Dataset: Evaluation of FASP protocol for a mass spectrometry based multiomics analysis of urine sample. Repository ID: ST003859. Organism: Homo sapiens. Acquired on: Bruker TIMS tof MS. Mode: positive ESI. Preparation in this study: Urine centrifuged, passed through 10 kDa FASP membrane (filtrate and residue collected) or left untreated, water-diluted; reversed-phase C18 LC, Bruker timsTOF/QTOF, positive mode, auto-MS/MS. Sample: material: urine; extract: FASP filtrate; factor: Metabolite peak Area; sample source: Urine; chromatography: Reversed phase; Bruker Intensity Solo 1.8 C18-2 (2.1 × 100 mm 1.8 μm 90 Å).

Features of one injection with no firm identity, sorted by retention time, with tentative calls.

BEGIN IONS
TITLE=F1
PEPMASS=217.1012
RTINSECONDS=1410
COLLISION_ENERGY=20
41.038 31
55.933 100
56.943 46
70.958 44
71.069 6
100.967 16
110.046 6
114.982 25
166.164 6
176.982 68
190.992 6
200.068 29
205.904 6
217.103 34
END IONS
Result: Likely inorganic or metal-containing ion. A better scan would help confirm this.

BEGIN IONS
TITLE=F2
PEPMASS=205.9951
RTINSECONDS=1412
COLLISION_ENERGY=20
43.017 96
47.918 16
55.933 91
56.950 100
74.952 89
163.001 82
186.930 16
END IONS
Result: Likely inorganic or metal-containing ion.

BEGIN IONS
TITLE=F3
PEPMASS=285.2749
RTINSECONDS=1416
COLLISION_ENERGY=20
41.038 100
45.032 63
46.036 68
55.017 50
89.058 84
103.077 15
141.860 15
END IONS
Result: Tentatively stearic acid, CCCCCCCCCCCCCCCCCC(=O)O or a related isomer (C18H36O2, [M+H]+). The spectrum may be mixed.
Assigned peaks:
- 41.038 C3H5+
- 45.032 C2H5O+
- 55.017 C3H3O+
